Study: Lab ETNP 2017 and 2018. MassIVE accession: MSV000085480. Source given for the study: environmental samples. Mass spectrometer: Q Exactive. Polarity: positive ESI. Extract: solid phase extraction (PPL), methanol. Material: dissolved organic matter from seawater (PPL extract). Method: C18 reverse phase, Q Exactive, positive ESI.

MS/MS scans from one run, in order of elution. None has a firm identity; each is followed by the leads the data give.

add_spectrum(spectrum_id="F1", rt_sec=304, z="1+", prec_mz=417.1897, mzs=[93.0698,105.0696,119.0856,135.0806,171.1171,173.0961,209.1327,293.1536,297.1483,311.1636,325.1799,339.1588,353.1747,371.1859,381.1692,399.1731,399.2169,417.1888], intensities=[7,6,9,8,7,8,6,9,7,6,7,9,11,7,8,11,10,100], ion=["C7H9+","C8H9+","C9H11+","C9H11O+","C13H15+","C12H13O+","C16H17+","C20H21O2+ (loss of C3H8O5)","C19H21O3+ (loss of C4H8O4)","C20H23O3+ (loss of C3H6O4)","C21H25O3+ (loss of C2H4O4)","C21H23O4+ (loss of C2H6O3)","C22H25O4+ (loss of CH2O2 + H2O)","C22H27O5+ (loss of CH2O2)","C23H25O5+ (loss of 2 H2O)","","","precursor"])
-> Best ion formula, uncertain: C23H29O7+. A better scan would help confirm this. (p = 0.81)

add_spectrum(spectrum_id="F2", rt_sec=305, z="1+", prec_mz=379.1753, mzs=[157.1011,171.1168,173.0960,185.1328,213.1270,227.1423,241.1232,255.1375,259.1326,273.1486,283.1330,297.1484,301.1435,315.1591,319.1542,333.1699,361.1617,379.1752], intensities=[19,22,20,22,20,21,20,28,20,23,21,19,35,24,23,24,38,100], ion=["C12H13+","C13H15+","C12H13O+","C14H17+ (loss of C6H10O7)","C15H17O+ (loss of C5H10O6)","C16H19O+ (loss of C4H8O6)","C16H17O2+ (loss of C4H10O5)","C17H19O2+ (loss of C3H8O5)","C16H19O3+ (loss of C4H8O4)","C17H21O3+ (loss of C3H6O4)","C18H19O3+ (loss of C2H8O4)","C19H21O3+ (loss of CH6O4)","C18H21O4+ (loss of C2H6O3)","C19H23O4+ (loss of CH2O2 + H2O)","C18H23O5+ (loss of C2H4O2)","C19H25O5+ (loss of CH2O2)","","precursor"])
-> Likely formula C20H26O7 ([M+H]+, ion C20H27O7+). (p = 0.93)

add_spectrum(spectrum_id="F3", rt_sec=305, z="1+", prec_mz=401.1977, mzs=[107.0855,109.0649,121.1012,157.1012,161.0961,173.0963,175.1115,195.1169,199.1114,281.1531,295.1695,309.1850,323.1637,341.1727,355.1934,365.1720,383.1869,401.1962], intensities=[10,11,11,12,10,12,10,11,12,12,12,11,14,12,19,11,22,100], ion=["C8H11+","C7H9O+","C9H13+","C12H13+","C11H13O+","C12H13O+","C12H15O+","C15H15+","C14H15O+","C19H21O2+ (loss of C4H8O4)","C20H23O2+ (loss of C3H6O4)","C21H25O2+ (loss of C2H4O4)","C21H23O3+ (loss of C2H6O3)","","","","C23H27O5+ (loss of H2O)","precursor"])
-> Best ion formula, uncertain: C23H29O6+. Possibly formed in the source. (p = 0.70)

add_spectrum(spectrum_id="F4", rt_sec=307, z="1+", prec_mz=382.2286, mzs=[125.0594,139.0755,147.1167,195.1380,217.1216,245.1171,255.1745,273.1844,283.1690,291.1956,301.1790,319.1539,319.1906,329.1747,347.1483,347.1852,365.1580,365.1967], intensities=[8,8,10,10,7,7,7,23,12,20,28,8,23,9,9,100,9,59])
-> Reads as calcium adduct ion (CaC14H38N4O3S+). (p = 0.57)

add_spectrum(spectrum_id="F5", rt_sec=307, z="1+", prec_mz=405.1893, mzs=[157.1011,171.1168,173.0959,225.1277,239.1433,267.1383,281.1537,285.1481,299.1643,309.1488,327.1585,341.1748,359.1852,369.1686,373.1642,387.1765,387.2178,405.1892], intensities=[9,9,13,10,10,9,14,9,10,11,13,14,12,9,12,16,9,100], ion=["C12H13+","C13H15+","C12H13O+","C16H17O+ (loss of C6H12O6)","C17H19O+ (loss of C5H10O6)","C18H19O2+ (loss of C4H10O5)","C19H21O2+ (loss of C3H8O5)","C18H21O3+ (loss of C4H8O4)","C19H23O3+ (loss of C3H6O4)","C20H21O3+ (loss of C2H8O4)","C20H23O4+ (loss of C2H6O3)","C21H25O4+ (loss of CH2O2 + H2O)","C21H27O5+ (loss of CH2O2)","C22H25O5+ (loss of 2 H2O)","C21H25O6+ (loss of CH4O)","","","precursor"])
-> Likely formula C22H28O7 ([M+H]+, ion C22H29O7+). (p = 0.81)

add_spectrum(spectrum_id="F6", rt_sec=310, z="1+", prec_mz=319.1537, mzs=[157.1012,171.1166,173.0962,185.1324,199.1482,213.1275,227.1429,231.1378,241.1219,245.1537,255.1374,259.1316,273.1483,273.1846,283.1689,301.1433,301.1798,319.1530], intensities=[27,27,19,30,18,28,21,21,31,20,22,31,38,32,20,41,42,100], ion=["C12H13+ (loss of C6H10O5)","C13H15+ (loss of C5H8O5)","C12H13O+ (loss of C6H10O4)","C14H17+ (loss of C4H6O5)","C15H19+ (loss of C3H4O5)","C15H17O+ (loss of C3H6O4)","C16H19O+ (loss of C2H4O4)","C15H19O2+ (loss of C3H4O3)","C16H17O2+ (loss of C2H6O3)","C16H21O2+ (loss of C2H2O3)","C17H19O2+ (loss of CH2O2 + H2O)","C16H19O3+ (loss of C2H4O2)","C17H21O3+ (loss of CH2O2)","","","C18H21O4+ (loss of H2O)","","precursor"])
-> Ion formula C18H23O5+; adduct and structure open. (p = 1.00)

add_spectrum(spectrum_id="F7", rt_sec=312, z="1+", prec_mz=419.2087, mzs=[81.0699,95.0855,107.0855,109.0649,119.0856,121.1012,133.1012,171.1167,173.0964,197.1325,241.1218,295.1692,323.1642,341.1751,355.1910,373.2009,401.1938,419.2069], intensities=[15,15,16,15,14,15,17,18,16,15,14,19,17,25,22,16,31,100], ion=["C6H9+","C7H11+","C8H11+","C7H9O+","C9H11+","C9H13+","C10H13+","C13H15+","C12H13O+","C15H17+","C16H17O2+ (loss of C7H14O5)","C20H23O2+ (loss of C3H8O5)","C21H23O3+ (loss of C2H8O4)","C21H25O4+ (loss of C2H6O3)","C22H27O4+ (loss of CH2O2 + H2O)","C22H29O5+ (loss of CH2O2)","C23H29O6+ (loss of H2O)","precursor"])
-> Best ion formula, uncertain: C23H31O7+. A better scan would help confirm this. (p = 0.57)

add_spectrum(spectrum_id="F8", rt_sec=313, z="1+", prec_mz=377.1986, mzs=[157.1017,171.1172,183.1170,215.1069,239.1445,253.1595,257.1532,271.1330,271.1694,281.1537,299.1639,313.1802,317.1748,331.1904,341.1749,345.1695,359.1856,377.1959], intensities=[29,33,28,28,35,29,27,27,35,35,42,47,33,44,39,30,65,100], ion=["C12H13+","C13H15+","C14H15+ (loss of C7H14O6)","C14H15O2+ (loss of C7H14O4)","","C18H21O+ (loss of C3H8O5)","C17H21O2+ (loss of C4H8O4)","C17H19O3+ (loss of C4H10O3)","C18H23O2+ (loss of C3H6O4)","C19H21O2+ (loss of C2H8O4)","C19H23O3+ (loss of C2H6O3)","C20H25O3+ (loss of CH2O2 + H2O)","C19H25O4+ (loss of C2H4O2)","C20H27O4+ (loss of CH2O2)","C21H25O4+ (loss of 2 H2O)","C20H25O5+ (loss of CH4O)","C21H27O5+ (loss of H2O)","precursor"])
-> Likely formula C21H28O6 ([M+H]+, ion C21H29O6+). (p = 0.85)

add_spectrum(spectrum_id="F9", rt_sec=313, z="1+", prec_mz=405.1898, mzs=[107.0856,121.1012,133.1010,159.1171,281.1538,285.1485,309.1484,327.1595,327.1958,341.1768,341.2114,345.1693,359.1854,369.1680,373.1624,387.1767,387.2237,405.1889], intensities=[13,11,14,11,11,12,12,15,11,13,11,13,14,14,12,25,15,100], ion=["C8H11+","C9H13+","C10H13+","C12H15+","C19H21O2+ (loss of C3H8O5)","C18H21O3+ (loss of C4H8O4)","C20H21O3+ (loss of C2H8O4)","C20H23O4+ (loss of C2H6O3)","C21H27O3+ (loss of CH2O4)","","","C20H25O5+ (loss of C2H4O2)","C21H27O5+ (loss of CH2O2)","C22H25O5+ (loss of 2 H2O)","","","","precursor"])
-> Best ion formula, uncertain: C22H29O7+. (p = 0.81).
Ranked candidates: 18% Xerophilusin G, C=C1C(=O)C23C(O)C1CCC2C12COC3(O)C(O)C1C(C)(COC(C)=O)CCC2O as [M+H-H2O]+; 4% COC1=CC(C)C2CC3OC(=O)CC4C(CO)=C(OC)C(=O)C(C2(C)C1=O)C34C as [M+H]+; 78% none of these

add_spectrum(spectrum_id="F10", rt_sec=314, z="1+", prec_mz=359.1864, mzs=[107.0856,161.0960,169.1011,171.1169,183.1173,197.1324,225.1277,239.1435,253.1216,253.1596,281.1529,295.1689,299.1276,299.1641,313.1795,341.1416,341.1729,359.1849], intensities=[11,11,13,13,12,15,12,17,15,16,12,14,11,19,24,22,24,100], ion=["C8H11+","C11H13O+ (loss of C10H14O4)","C13H13+ (loss of C8H14O5)","C13H15+ (loss of C8H12O5)","C14H15+ (loss of C7H12O5)","C15H17+ (loss of C6H10O5)","C16H17O+ (loss of C5H10O4)","C17H19O+ (loss of C4H8O4)","C17H17O2+ (loss of C4H10O3)","C18H21O+ (loss of C3H6O4)","C19H21O2+ (loss of C2H6O3)","C20H23O2+ (loss of CH2O2 + H2O)","C18H19O4+ (loss of C3H8O)","C19H23O3+ (loss of C2H4O2)","C20H25O3+ (loss of CH2O2)","","C21H25O4+ (loss of H2O)","precursor"])
-> Best ion formula, uncertain: C21H27O5+. (p = 0.85).
Ranked candidates for C21H26O5 [M+H]+: 24% prednisone, CC12C=CC(=O)C=C1CCC1C2C(=O)CC2(C)C1CCC2(O)C(=O)CO; 76% none of these

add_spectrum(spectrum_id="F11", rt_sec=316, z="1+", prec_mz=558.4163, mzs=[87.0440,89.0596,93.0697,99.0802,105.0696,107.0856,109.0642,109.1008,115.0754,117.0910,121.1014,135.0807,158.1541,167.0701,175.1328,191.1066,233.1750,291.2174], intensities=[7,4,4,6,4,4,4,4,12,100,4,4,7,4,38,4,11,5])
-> Ranked ion formulas (unconfirmed): C34H56NO5+ (100% of fragment height). If C34H56NO5+: peaks explained: 291.2174 C15H31O5+, 233.1750 C12H25O4+, 175.1328 C9H19O3+, 158.1541 C9H20NO+, 117.0910 C6H13O2+, 115.0754 C6H11O2+, 107.0856 C8H11+, 99.0802 C6H11O+, 93.0697 C7H9+, 87.0440 C4H7O2+.

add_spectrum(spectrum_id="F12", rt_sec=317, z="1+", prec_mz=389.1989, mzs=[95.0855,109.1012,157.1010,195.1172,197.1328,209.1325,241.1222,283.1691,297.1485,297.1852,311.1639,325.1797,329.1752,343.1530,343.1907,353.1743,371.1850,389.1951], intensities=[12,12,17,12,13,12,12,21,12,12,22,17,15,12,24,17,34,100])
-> Reads as calcium adduct ion (CaC18H36NO3Cl+). (p = 0.50)

add_spectrum(spectrum_id="F13", rt_sec=318, z="1+", prec_mz=401.1961, mzs=[93.0700,107.0856,109.0650,119.0856,121.1012,133.1014,157.1011,161.0961,183.1167,295.1682,309.1866,323.1632,337.1796,341.1754,355.1905,369.1713,383.1843,401.1949], intensities=[9,8,7,9,7,8,10,7,7,8,8,8,9,7,13,8,14,100], ion=["C7H9+","C8H11+","C7H9O+","C9H11+","C9H13+","C10H13+","C12H13+","C11H13O+","C14H15+","C20H23O2+ (loss of C3H6O4)","C21H25O2+ (loss of C2H4O4)","C21H23O3+ (loss of C2H6O3)","C22H25O3+ (loss of CH2O2 + H2O)","C21H25O4+ (loss of C2H4O2)","C22H27O4+ (loss of CH2O2)","C22H25O5+ (loss of CH4O)","C23H27O5+ (loss of H2O)","precursor"])
-> Likely formula C23H28O6 ([M+H]+, ion C23H29O6+). (p = 0.76).
Ranked candidates for C23H28O6 [M+H]+: 31% CC12CCC(=O)C=C1CC(C(=O)O)C1C3CCC4(CCC(=O)O4)C3(C)CC3OC312; 6% CC12CC3OC34C(C3CC5(CC(=O)CCC54C)OC3=O)C1CCC21CCC(=O)O1; 5% CC12CCC(=O)C=C1CC(C(=O)O)C1C2C(=O)CC2(C)C1CCC21CCC(=O)O1; 4% CC12CCC(=O)C=C1C(O)C1C(=O)OC23CCC2(C)C(CCC24CCC(=O)O4)C13; 54% none of these

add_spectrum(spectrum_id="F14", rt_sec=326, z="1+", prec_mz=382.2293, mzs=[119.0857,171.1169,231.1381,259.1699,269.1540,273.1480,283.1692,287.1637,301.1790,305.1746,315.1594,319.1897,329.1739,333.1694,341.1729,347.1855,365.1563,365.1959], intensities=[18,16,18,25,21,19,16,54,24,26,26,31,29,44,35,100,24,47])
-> Fragments with one fitting formula: 171.1169 C13H15+, 119.0857 C9H11+.

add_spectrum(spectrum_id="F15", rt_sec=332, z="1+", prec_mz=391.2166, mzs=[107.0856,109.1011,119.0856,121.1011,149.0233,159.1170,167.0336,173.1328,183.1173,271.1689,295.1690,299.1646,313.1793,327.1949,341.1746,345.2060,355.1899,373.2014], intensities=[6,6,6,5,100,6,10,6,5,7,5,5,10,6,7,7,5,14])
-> Fragments with one fitting formula: 173.1328 C13H17+, 159.1170 C12H15+, 121.1011 C9H13+, 119.0856 C9H11+, 109.1011 C8H13+, 107.0856 C8H11+.

add_spectrum(spectrum_id="F16", rt_sec=336, z="1+", prec_mz=310.2025, mzs=[93.0699,95.0856,119.0857,121.1008,123.1167,149.0233,149.0963,163.1120,175.1116,191.1065,201.0914,247.1689,261.1496,265.1799,269.1753,275.1646,293.1756,310.2063], intensities=[9,16,13,9,9,97,17,13,10,40,9,16,11,100,10,18,18,11], ion=["C7H9+","C7H11+","C9H11+ (loss of C8H17NO4)","C9H13+ (loss of C8H15NO4)","C9H15+ (loss of C8H13NO4)","C8H5O3+ (loss of C9H23NO)","C10H13O+ (loss of C7H15NO3)","C11H15O+ (loss of C6H13NO3)","C12H15O+ (loss of C5H13NO3)","C12H15O2+ (loss of C5H13NO2)","","C16H23O2+ (loss of CH5NO2)","C16H21O3+ (loss of CH7NO)","C16H25O3+ (loss of CH3NO)","C15H25O4+ (loss of C2H3N)","C17H23O3+ (loss of H2O + NH3)","C17H25O4+ (loss of NH3)",""])
-> Best ion formula, uncertain: C17H28NO4+. (p = 0.57)

add_spectrum(spectrum_id="F17", rt_sec=336, z="1+", prec_mz=363.2716, mzs=[83.0856,85.1013,111.1168,121.0648,139.0212,143.0889,147.0804,153.0368,161.0961,165.0910,167.0525,181.0681,195.0838,209.0995,251.1465,265.1621,293.1933,363.2718], intensities=[5,14,72,3,7,2,11,10,7,7,26,28,11,4,7,31,6,100], ion=["C6H11+","C6H13+","C8H15+","","C7H7OS+","","C10H11O+","C8H9OS+","C11H13O+","","C9H11OS+ (loss of C14H28)","C10H13OS+ (loss of C13H26)","C11H15OS+ (loss of C12H24)","C12H17OS+ (loss of C11H22)","C15H23OS+ (loss of C8H16)","C16H25OS+ (loss of C7H14)","C18H29OS+ (loss of C5H10)","precursor"])
-> Best ion formula, uncertain: C23H39OS+. (p = 0.75)

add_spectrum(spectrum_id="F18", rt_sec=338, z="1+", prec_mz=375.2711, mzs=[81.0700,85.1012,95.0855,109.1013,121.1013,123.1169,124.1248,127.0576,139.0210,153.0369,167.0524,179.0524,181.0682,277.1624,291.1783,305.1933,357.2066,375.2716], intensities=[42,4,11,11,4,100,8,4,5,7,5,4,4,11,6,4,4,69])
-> Fragments with one fitting formula: 123.1169 C9H15+, 109.1013 C8H13+, 95.0855 C7H11+, 81.0700 C6H9+. Ranked ion formulas (unconfirmed): C24H39OS+ (94% of fragment height).

add_spectrum(spectrum_id="F19", rt_sec=341, z="1+", prec_mz=311.1866, mzs=[81.0700,95.0855,97.0646,107.0853,109.1012,119.0853,121.1011,123.0804,133.1013,181.0496,191.1066,199.0602,209.1163,237.1087,255.1211,265.1800,266.1832,275.2013], intensities=[22,29,20,27,25,22,27,20,19,19,33,50,100,46,31,62,94,23], ion=["C6H9+","C7H11+","C6H9O+","C8H11+","C8H13+","C9H11+ (loss of C8H16O5)","C9H13+ (loss of C8H14O5)","C8H11O+ (loss of C9H16O4)","C10H13+ (loss of C7H14O5)","C9H9O4+ (loss of C8H18O)","C12H15O2+ (loss of C5H12O3)","C9H11O5+ (loss of C8H16)","C12H17O3+ (loss of C5H10O2)","","","C16H25O3+ (loss of CH2O2)","",""])
-> Likely formula C17H26O5 ([M+H]+, ion C17H27O5+). (p = 0.88)

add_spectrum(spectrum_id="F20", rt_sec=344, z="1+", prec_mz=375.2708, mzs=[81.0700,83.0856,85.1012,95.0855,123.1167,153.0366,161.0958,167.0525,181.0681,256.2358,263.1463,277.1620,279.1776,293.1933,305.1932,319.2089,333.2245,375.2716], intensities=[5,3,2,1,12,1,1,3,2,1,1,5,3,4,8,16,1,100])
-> Losses from the precursor: C4H8 to 319.2089. Fragments with one fitting formula: 123.1167 C9H15+, 95.0855 C7H11+, 85.1012 C6H13+, 83.0856 C6H11+, 81.0700 C6H9+. Ranked ion formulas (unconfirmed): C24H39OS+ (97% of fragment height).

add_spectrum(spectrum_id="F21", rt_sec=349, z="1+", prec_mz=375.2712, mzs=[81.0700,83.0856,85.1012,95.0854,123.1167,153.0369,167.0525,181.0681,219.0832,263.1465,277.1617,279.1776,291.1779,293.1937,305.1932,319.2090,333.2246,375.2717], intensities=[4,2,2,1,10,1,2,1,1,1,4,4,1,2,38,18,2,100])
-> Losses from the precursor: C4H8 to 319.2090. Fragments with one fitting formula: 123.1167 C9H15+, 85.1012 C6H13+, 81.0700 C6H9+. Ranked ion formulas (unconfirmed): C24H39OS+ (100% of fragment height).

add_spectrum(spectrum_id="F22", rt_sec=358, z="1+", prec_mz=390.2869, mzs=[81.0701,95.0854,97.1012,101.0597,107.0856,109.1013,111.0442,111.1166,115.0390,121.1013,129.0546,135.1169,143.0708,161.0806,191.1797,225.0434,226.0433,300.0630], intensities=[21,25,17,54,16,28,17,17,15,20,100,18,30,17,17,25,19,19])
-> Fragments with one fitting formula: 143.0708 C7H11O3+, 135.1169 C10H15+, 121.1013 C9H13+, 115.0390 C5H7O3+, 111.1166 C8H15+, 111.0442 C6H7O2+, 109.1013 C8H13+, 107.0856 C8H11+, 97.1012 C7H13+, 95.0854 C7H11+, 81.0701 C6H9+.

add_spectrum(spectrum_id="F23", rt_sec=361, z="1+", prec_mz=308.2794, mzs=[85.1012,89.0597,107.0703,133.0859,151.0965,291.2528], intensities=[23,100,5,27,70,21], ion=["C6H13+","","C4H11O3+","","C6H15O4+ (loss of C10H23N)","C16H35O4+ (loss of NH3)"])
-> Tentatively 2-[2-(2-decoxyethoxy)ethoxy]ethanol, CCCCCCCCCCOCCOCCOCCO or a related isomer (C16H34O4, [M+NH4]+). (p = 0.56).
Ranked candidates for C16H34O4 [M+NH4]+: 56% 2-[2-(2-decoxyethoxy)ethoxy]ethanol, CCCCCCCCCCOCCOCCOCCO; 11% 2-[2-[2-(8-methylnonoxy)ethoxy]ethoxy]ethanol, CC(C)CCCCCCCOCCOCCOCCO; 33% none of these

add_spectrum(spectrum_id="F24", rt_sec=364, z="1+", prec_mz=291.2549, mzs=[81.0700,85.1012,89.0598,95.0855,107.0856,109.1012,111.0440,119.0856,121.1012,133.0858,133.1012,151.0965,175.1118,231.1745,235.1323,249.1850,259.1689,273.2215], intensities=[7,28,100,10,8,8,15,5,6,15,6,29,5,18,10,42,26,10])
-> Fragments with one fitting formula: 89.0598 C4H9O2+, 85.1012 C6H13+, 81.0700 C6H9+. Often a marker: 89.0598 (polyethylene glycol unit); isomers are possible.

add_spectrum(spectrum_id="F25", rt_sec=366, z="1+", prec_mz=404.3006, mzs=[95.0856,101.0599,107.0857,109.1015,111.0076,111.0439,121.1011,129.0182,129.0544,130.0216,139.0025,140.0060,157.0132,158.0166,185.0810,186.0842,260.1572,387.2537], intensities=[6,6,5,6,5,11,5,100,8,37,22,8,35,14,31,22,5,6], ion=["C7H11+","C5H9O2+","C8H11+","C8H13+","C5H3O3+","C6H7O2+","C9H13+","C5H5O4+","C6H9O3+","","","","C6H5O5+","","C9H13O4+","","",""])
-> Likely formula C21H38O6 ([M+NH4]+, ion C21H42NO6+). A better scan would help confirm this. (p = 0.90)
